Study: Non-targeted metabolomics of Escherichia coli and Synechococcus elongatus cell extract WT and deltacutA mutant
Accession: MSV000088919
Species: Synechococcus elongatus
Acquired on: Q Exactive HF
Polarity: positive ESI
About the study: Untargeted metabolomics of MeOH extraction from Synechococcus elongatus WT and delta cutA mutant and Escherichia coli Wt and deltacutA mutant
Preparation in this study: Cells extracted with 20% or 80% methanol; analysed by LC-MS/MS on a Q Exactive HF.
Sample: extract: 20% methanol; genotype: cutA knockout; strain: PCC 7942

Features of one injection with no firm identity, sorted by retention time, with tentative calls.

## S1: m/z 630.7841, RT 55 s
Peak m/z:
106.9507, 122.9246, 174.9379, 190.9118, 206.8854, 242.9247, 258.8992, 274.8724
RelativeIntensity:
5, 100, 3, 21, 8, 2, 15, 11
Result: Reads as inorganic or metal-containing ion. (p = 0.80)

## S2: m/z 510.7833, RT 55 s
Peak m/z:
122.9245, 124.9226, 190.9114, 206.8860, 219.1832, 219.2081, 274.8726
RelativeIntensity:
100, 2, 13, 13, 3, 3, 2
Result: Reads as inorganic or metal-containing ion. (p = 0.80)

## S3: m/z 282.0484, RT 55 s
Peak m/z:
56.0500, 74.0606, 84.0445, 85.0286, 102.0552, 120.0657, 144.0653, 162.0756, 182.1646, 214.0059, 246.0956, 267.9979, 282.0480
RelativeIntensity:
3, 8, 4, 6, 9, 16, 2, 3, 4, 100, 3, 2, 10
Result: Small ions: 120.0657 C4H10NO3+, 102.0552 C4H8NO2+, 85.0286 C4H5O2+.

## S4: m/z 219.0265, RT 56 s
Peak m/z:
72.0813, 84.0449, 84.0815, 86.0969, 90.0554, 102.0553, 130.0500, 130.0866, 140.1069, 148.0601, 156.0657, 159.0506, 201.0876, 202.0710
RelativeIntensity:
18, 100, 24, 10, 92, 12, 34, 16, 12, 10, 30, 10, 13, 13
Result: Small ions: 130.0500 C5H8NO3+, 102.0553 C4H8NO2+, 90.0554 C3H8NO2+, 84.0449 C4H6NO+. Often a marker: 84.0449 (glutamate or glutamine fragment); isomers are possible.

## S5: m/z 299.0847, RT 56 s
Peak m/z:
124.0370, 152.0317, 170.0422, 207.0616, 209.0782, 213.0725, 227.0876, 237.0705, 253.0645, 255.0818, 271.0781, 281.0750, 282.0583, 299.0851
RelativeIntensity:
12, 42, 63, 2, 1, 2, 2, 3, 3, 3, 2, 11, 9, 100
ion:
C4H7NNaO2+, C5H7NNaO3+, C5H9NNaO4+, -, -, -, -, -, -, -, -, C10H14N2NaO6+ (loss of H2O), C10H13NNaO7+ (loss of NH3), precursor
Result: Tentatively .gamma.-Glutamyl-L-glutamic Acid, NC(CCC(=O)NC(CCC(=O)O)C(=O)O)C(=O)O (C10H16N2O7, [M+Na]+). Class: Carboxylic acids and derivatives. (p = 0.67).
Possible structures for C10H16N2O7 [M+Na]+ (probability): .gamma.-Glutamyl-L-glutamic Acid, NC(CCC(=O)NC(CCC(=O)O)C(=O)O)C(=O)O, p=0.67 | Glu-glu, NC(CCC(=O)O)C(=O)NC(CCC(=O)O)C(=O)O, p=0.23 | other, p=0.10

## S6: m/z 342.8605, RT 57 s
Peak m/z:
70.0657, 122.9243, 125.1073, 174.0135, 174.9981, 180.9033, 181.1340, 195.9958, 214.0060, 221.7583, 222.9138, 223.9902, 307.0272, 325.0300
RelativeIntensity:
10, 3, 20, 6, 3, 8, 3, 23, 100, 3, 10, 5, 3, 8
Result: Reads as inorganic or metal-containing ion. A better scan would help confirm this. (p = 0.78)

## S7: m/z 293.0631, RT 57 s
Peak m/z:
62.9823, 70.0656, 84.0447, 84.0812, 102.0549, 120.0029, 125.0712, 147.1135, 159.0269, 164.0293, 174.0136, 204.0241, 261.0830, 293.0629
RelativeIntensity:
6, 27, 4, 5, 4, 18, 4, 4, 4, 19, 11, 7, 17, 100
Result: Small ions: 125.0712 C6H9N2O+, 102.0549 C4H8NO2+, 84.0812 C5H10N+, 84.0447 C4H6NO+, 70.0656 C4H8N+. Often a marker: 84.0812 (lysine or pipecolate immonium), 70.0656 (proline immonium); isomers are possible.

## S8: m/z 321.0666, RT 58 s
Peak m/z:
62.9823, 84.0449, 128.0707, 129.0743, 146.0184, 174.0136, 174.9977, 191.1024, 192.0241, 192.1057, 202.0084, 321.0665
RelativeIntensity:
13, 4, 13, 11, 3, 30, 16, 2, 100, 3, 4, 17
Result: Neutral losses: C5H7NO3 to 192.0241. Small ions: 128.0707 C6H10NO2+. Ranked ion formulas (unconfirmed): C12H18ClN2O4S+ (75% of fragment height).

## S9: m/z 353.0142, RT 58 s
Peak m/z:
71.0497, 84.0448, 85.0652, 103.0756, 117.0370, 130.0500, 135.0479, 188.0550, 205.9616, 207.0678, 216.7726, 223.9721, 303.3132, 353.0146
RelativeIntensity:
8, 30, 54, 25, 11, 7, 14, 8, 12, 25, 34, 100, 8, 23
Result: Neutral losses: C5H7NO3 to 223.9721. Small ions: 130.0500 C5H8NO3+, 103.0756 C5H11O2+, 85.0652 C5H9O+, 84.0448 C4H6NO+. Often a marker: 84.0448 (glutamate or glutamine fragment); isomers are possible.

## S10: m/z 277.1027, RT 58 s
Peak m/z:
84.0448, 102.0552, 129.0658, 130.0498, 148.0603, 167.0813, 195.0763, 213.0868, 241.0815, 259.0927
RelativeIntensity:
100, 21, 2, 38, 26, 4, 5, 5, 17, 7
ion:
C4H6NO+, C4H8NO2+ (*CCC(N)C(=O)O), -, C5H8NO3+ (*C(=O)CCC(N)C(=O)O), C5H10NO4+ (*NC(CCC(=O)O)C(=O)O), -, C9H11N2O3+ (loss of CH6O4), C9H13N2O4+ (loss of CH2O2 + H2O), C10H13N2O5+ (loss of 2 H2O), C10H15N2O6+ (loss of H2O)
Result: [M+H]+ of C10H16N2O7, probably .gamma.-Glutamyl-L-glutamic Acid, NC(CCC(=O)NC(CCC(=O)O)C(=O)O)C(=O)O. Class: Carboxylic acids and derivatives. (p = 0.80).
Possible structures for C10H16N2O7 [M+H]+ (probability): .gamma.-Glutamyl-L-glutamic Acid, NC(CCC(=O)NC(CCC(=O)O)C(=O)O)C(=O)O, p=0.80 | Glu-glu, NC(CCC(=O)O)C(=O)NC(CCC(=O)O)C(=O)O, p=0.05 | other, p=0.15

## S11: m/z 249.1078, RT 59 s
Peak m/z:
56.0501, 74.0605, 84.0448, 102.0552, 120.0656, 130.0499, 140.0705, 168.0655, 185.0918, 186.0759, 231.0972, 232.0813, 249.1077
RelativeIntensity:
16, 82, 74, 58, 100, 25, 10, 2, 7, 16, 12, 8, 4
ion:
C3H6N+, C3H8NO+, C4H6NO+, C4H8NO2+ (*CCC(N)C(=O)O), C4H10NO3+ (*NC(C(=O)O)C(C)O), C5H8NO3+ (*C(=O)CCC(N)C(=O)O), C7H10NO2+, -, C8H13N2O3+ (loss of CH2O2 + H2O), C8H12NO4+ (loss of CH5NO2), C9H15N2O5+ (loss of H2O), C9H14NO6+ (loss of NH3), precursor
Result: [M+H]+ of C9H16N2O6, probably gamma-glutamylthreonine, CC(O)C(NC(=O)CCC(N)C(=O)O)C(=O)O. Class: Carboxylic acids and derivatives. (p = 0.77).
Possible structures for C9H16N2O6 [M+H]+ (probability): gamma-glutamylthreonine, CC(O)C(NC(=O)CCC(N)C(=O)O)C(=O)O, p=0.77 | other, p=0.23

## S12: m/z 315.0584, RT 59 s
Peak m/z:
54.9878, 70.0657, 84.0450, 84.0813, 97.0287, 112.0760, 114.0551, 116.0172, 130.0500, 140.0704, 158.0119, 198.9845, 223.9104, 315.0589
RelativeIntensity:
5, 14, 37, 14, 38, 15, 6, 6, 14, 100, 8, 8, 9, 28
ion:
-, C4H8N+, C4H6NO+, C5H10N+, C5H5O2+, C6H10NO+, C5H8NO2+, -, C5H8NO3+ (*C(=O)CCC(N)C(=O)O), C7H10NO2+, -, -, -, precursor
Result: [M+K]+ of C10H16N2O7, probably .gamma.-Glutamyl-L-glutamic Acid, NC(CCC(=O)NC(CCC(=O)O)C(=O)O)C(=O)O. Class: Carboxylic acids and derivatives. This ion alone may not settle the call. (p = 0.76)

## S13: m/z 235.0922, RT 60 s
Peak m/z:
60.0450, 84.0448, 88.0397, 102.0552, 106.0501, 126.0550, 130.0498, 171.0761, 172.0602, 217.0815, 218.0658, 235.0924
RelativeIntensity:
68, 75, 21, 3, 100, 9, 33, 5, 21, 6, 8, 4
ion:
C2H6NO+, C4H6NO+, C3H6NO2+, -, C3H8NO3+, C6H8NO2+, C5H8NO3+ (*C(=O)CCC(N)C(=O)O), C7H11N2O3+ (loss of CH2O2 + H2O), C7H10NO4+ (loss of CH5NO2), C8H13N2O5+ (loss of H2O), C8H12NO6+ (loss of NH3), precursor
Result: [M+H]+ of C8H14N2O6, probably NC(CCC(=O)NC(CO)C(=O)O)C(=O)O. Class: Carboxylic acids and derivatives. (p = 0.77).
Possible structures for C8H14N2O6 [M+H]+ (probability): NC(CCC(=O)NC(CO)C(=O)O)C(=O)O, p=0.77 | other, p=0.23

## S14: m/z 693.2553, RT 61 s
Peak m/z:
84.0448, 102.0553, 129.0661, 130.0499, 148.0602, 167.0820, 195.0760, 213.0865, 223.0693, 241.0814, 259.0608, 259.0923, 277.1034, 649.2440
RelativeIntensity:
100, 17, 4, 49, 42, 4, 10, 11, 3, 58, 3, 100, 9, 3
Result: Small ions: 148.0602 C5H10NO4+, 130.0499 C5H8NO3+, 102.0553 C4H8NO2+, 84.0448 C4H6NO+. Often a marker: 84.0448 (glutamate or glutamine fragment); isomers are possible.

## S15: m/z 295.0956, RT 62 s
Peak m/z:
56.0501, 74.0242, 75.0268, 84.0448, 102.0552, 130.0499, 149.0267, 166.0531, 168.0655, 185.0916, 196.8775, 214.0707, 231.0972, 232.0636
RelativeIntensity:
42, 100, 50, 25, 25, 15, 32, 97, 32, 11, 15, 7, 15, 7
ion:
C3H6N+, C2H4NO2+, -, C4H6NO+, C4H8NO2+, C5H8NO3+, C5H9O3S+, C5H12NO3S+, C8H10NO3+, C8H13N2O3+, -, C9H12NO5+ (loss of CH7NOS), C9H15N2O5+ (loss of CH4OS), C9H14NO4S+ (loss of CH5NO2)
Result: Tentatively gamma-Glutamyl-methionine sulfoxide, C[S+]([O-])CCC(NC(=O)CCC(N)C(=O)O)C(=O)O (C10H18N2O6S, [M+H]+). Class: Carboxylic acids and derivatives. (p = 0.55).
Possible structures for C10H18N2O6S [M+H]+ (probability): gamma-Glutamyl-methionine sulfoxide, C[S+]([O-])CCC(NC(=O)CCC(N)C(=O)O)C(=O)O, p=0.55 | C[S+]([O-])CCC(NC(=O)C(N)CCC(=O)O)C(=O)O, p=0.04 | other, p=0.41
